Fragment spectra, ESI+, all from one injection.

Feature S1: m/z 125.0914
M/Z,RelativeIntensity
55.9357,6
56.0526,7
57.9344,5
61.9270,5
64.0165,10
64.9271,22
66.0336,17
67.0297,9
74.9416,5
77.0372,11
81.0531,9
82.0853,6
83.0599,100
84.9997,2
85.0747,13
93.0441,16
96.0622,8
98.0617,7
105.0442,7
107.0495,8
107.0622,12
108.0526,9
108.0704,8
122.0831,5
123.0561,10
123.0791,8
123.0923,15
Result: No confident formula. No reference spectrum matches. Retention time: 686 s.

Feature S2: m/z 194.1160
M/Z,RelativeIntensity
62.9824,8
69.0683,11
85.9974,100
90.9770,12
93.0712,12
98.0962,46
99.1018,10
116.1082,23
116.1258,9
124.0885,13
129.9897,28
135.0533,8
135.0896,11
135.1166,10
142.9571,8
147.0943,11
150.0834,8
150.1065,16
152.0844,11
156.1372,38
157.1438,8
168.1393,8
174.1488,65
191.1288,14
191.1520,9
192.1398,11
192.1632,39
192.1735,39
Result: Small ions: 116.1082 C6H14NO+, 98.0962 C6H12N+. No confident formula. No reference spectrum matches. Retention time: 689 s.

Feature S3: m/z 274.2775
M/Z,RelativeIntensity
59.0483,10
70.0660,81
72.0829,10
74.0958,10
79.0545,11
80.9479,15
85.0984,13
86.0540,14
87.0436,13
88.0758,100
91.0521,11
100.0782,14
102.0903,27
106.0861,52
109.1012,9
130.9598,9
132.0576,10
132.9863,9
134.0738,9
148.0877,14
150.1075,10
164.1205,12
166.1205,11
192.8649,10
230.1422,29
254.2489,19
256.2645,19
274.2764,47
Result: Small ions: 74.0958 C4H12N+, 70.0660 C4H8N+, 59.0483 C3H7O+. No confident formula. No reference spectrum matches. Retention time: 693 s.

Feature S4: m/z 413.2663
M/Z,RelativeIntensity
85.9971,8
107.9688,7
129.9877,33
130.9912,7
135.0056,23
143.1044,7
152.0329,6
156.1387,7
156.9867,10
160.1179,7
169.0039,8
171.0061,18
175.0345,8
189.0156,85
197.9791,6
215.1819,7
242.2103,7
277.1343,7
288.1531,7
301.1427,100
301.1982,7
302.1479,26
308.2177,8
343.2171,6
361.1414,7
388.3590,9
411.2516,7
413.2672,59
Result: Tentatively Diisooctyl phthalate, CC(C)CCCCCOC(=O)c1ccccc1C(=O)OCCCCCC(C)C or a related isomer (C24H38O4, [M+Na]+). Retention time: 694 s.
Candidates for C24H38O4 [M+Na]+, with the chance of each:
Dioctyl Phthalate, CCCCCCCCOC(=O)c1ccccc1C(=O)OCCCCCCCC: 30%
Diisooctyl phthalate, CC(C)CCCCCOC(=O)c1ccccc1C(=O)OCCCCCC(C)C: 26%
CCCCCCC(C)OC(=O)c1ccccc1C(=O)OC(C)CCCCCC: 5%
not listed: 39%
Peaks:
m/z 413.2672 C24H38NaO4+ (precursor)
m/z 301.1427 C16H22NaO4+ (loss of C8H16)
m/z 215.1819 C16H23+ (loss of C8H15NaO4)
m/z 189.0156 C8H6NaO4+
m/z 135.0056 C5H4NaO3+

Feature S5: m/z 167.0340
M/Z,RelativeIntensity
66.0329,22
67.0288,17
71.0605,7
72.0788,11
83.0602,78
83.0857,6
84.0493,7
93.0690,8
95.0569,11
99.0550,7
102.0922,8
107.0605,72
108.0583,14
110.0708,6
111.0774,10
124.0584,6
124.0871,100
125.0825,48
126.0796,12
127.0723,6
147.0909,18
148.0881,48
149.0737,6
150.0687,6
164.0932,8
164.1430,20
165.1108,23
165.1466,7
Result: No confident formula. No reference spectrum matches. Retention time: 695 s.

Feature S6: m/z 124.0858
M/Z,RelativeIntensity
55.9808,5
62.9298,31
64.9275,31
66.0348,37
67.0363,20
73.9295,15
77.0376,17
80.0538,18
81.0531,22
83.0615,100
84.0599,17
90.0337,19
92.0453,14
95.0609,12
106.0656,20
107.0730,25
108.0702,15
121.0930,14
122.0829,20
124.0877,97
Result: Small ions: 95.0609 C5H7N2+. No confident formula. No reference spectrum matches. Retention time: 705 s.

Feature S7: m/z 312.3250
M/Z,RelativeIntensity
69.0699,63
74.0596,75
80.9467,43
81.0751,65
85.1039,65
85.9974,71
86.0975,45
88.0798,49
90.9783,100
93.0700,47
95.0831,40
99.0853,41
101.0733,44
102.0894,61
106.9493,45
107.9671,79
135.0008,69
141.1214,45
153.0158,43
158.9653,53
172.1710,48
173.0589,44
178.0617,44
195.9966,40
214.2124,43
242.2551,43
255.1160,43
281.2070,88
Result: Tentative composition C20H42NO+. The call may need more than this one scan. Much of the strong signal is not assigned to this ion. Retention time: 713 s.

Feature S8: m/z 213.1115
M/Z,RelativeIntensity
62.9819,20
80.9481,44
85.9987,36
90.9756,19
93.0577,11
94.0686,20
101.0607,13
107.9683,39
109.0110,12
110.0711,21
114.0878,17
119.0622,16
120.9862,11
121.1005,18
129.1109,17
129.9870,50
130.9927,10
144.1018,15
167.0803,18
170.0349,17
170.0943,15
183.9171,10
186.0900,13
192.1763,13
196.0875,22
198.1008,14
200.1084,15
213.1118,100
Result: Small ions: 101.0607 C5H9O2+. No confident formula. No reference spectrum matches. Retention time: 716 s.

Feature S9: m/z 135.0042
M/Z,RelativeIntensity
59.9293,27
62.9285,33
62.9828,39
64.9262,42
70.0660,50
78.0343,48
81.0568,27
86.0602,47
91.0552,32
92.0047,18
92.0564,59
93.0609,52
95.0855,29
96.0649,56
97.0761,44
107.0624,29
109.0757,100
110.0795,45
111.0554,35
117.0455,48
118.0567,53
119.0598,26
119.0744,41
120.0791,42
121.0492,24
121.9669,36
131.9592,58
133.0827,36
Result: No confident formula. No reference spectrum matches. Retention time: 720 s.

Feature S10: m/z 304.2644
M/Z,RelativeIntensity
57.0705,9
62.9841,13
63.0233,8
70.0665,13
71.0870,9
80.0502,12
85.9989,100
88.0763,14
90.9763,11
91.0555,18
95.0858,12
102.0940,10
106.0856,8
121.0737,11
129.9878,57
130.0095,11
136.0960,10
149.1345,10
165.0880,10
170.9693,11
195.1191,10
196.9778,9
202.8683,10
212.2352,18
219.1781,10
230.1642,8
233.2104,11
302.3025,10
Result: Tentative composition C20H34NO+. Much of the strong signal is not assigned to this ion. Retention time: 723 s.

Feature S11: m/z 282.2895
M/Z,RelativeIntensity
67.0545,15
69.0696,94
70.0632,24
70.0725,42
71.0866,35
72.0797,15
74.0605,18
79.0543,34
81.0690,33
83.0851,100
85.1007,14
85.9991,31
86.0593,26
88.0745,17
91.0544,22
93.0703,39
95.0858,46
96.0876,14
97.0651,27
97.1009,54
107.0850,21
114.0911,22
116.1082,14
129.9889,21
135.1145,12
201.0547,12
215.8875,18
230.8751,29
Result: Small ions: 97.1009 C7H13+, 95.0858 C7H11+, 85.1007 C6H13+, 83.0851 C6H11+, 79.0543 C6H7+, 74.0605 C3H8NO+, 71.0866 C5H11+, 69.0696 C5H9+, 67.0545 C5H7+. Candidate ion formulas, none certain: C17H36N3+, score 0.26. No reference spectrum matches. Retention time: 739 s.

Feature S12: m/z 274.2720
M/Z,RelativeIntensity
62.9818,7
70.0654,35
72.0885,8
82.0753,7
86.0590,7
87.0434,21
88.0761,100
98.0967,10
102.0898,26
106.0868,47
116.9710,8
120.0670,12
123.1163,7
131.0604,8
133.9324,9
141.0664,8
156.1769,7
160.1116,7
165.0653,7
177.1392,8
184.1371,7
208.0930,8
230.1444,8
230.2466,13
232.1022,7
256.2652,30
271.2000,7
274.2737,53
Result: Ion formula C16H36NO2+; adduct and structure open. This scan alone may not settle the call. Retention time: 748 s.
Candidates, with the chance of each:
Palmitic acid, CCCCCCCCCCCCCCCC(=O)O as [M+NH4]+: 21%
Lauryldiethanolamine, CCCCCCCCCCCCN(CCO)CCO as [M+H]+: 4%
not listed: 75%
Peaks:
m/z 274.2737 C16H36NO2+ (precursor)
m/z 256.2652 C16H34NO+ (loss of H2O)
m/z 123.1163 C9H15+ (loss of C7H21NO2)
m/z 106.0868 C4H12NO2+ (loss of C12H24)
m/z 98.0967 C6H12N+ (loss of C10H24O2)
m/z 88.0761 C4H10NO+ (loss of C12H26O)
m/z 87.0434 C4H7O2+ (loss of C12H29N)
m/z 70.0654 C4H8N+

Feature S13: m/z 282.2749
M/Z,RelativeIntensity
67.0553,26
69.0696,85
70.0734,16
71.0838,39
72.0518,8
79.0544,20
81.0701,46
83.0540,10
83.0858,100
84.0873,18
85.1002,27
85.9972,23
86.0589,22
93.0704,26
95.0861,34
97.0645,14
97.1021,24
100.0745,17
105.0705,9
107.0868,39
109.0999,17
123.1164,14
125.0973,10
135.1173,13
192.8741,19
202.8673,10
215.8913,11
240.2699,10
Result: Small ions: 81.0701 C6H9+, 79.0544 C6H7+, 69.0696 C5H9+, 67.0553 C5H7+. No confident formula. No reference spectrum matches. Retention time: 751 s.

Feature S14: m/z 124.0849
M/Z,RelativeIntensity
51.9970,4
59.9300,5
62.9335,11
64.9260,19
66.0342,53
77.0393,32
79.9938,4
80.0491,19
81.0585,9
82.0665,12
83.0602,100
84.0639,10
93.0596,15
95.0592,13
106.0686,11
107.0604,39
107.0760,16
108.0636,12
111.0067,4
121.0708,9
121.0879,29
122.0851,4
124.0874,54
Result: Small ions: 83.0602 C4H7N2+. No confident formula. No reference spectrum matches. Retention time: 763 s.

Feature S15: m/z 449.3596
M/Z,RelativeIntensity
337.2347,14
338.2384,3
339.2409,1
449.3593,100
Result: Ion C26H50NaO4+, likely [M+Na]+ of C26H50O4; structure open. Likely class: Fatty Acyls. Retention time: 773 s.
Candidates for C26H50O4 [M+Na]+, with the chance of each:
Dioctyl sebacate, CCCCCCCCOC(=O)CCCCCCCCC(=O)OCCCCCCCC: 30%
bis (2ethylhexyl) sebacate, CCCCC(CC)COC(=O)CCCCCCCCC(=O)OCC(CC)CCCC: 7%
not listed: 63%
Peaks:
m/z 449.3593 C26H50NaO4+ (precursor)
m/z 337.2347 C18H34NaO4+ (loss of C8H16)

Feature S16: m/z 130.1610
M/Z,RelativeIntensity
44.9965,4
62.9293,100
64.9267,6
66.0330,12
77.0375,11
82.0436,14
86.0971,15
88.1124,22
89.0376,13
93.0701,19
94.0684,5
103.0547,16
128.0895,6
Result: Small ions: 88.1124 C5H14N+, 86.0971 C5H12N+. No confident formula. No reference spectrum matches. Retention time: 778 s.

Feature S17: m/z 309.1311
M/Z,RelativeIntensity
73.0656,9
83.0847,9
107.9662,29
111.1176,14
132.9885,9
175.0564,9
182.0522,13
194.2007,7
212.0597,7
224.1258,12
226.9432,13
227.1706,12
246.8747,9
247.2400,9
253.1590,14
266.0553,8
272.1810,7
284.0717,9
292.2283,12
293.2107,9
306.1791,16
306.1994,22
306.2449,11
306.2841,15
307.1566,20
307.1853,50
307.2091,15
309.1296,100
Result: Small ions: 111.1176 C8H15+, 83.0847 C6H11+, 73.0656 C4H9O+. No confident formula. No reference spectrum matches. Retention time: 779 s.

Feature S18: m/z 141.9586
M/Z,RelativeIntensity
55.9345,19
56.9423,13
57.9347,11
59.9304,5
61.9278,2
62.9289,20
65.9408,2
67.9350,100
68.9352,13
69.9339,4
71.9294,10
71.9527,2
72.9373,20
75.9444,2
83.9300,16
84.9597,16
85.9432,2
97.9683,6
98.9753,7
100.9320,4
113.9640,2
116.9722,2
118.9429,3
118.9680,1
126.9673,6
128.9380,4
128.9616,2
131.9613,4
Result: Reads as inorganic or metal-containing ion. Retention time: 789 s.

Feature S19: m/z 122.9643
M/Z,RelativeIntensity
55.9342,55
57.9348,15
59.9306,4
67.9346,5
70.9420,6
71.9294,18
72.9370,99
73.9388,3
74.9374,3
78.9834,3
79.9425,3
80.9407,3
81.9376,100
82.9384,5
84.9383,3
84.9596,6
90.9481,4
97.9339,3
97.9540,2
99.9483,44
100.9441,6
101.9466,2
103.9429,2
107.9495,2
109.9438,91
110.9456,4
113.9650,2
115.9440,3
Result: Reads as inorganic or metal-containing ion. Retention time: 796 s.

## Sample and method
Source: Penicillium atramentosum
Instrument: impact
Study design: Cheese-rind fungi were grown alone as monocultures on cheese curd agar and profiled by MS2 metabolomics. The design compares the metabolite profiles of different fungal species and strains, with a methanol blank run alongside.
Preparation in this study: Fungi grown alone on cheese curd agar; UPLC C18 gradient 10-100% acetonitrile over 12 min, held at 100% for 2 min; MS2 on qTOF (Bruker impact).
Treatment: monoculture (no partner)
Strain: RS17
Medium: cheese curd agar
Title: Fungi IKproject pooledbiologicalreplicates MS2
Tags: fungi
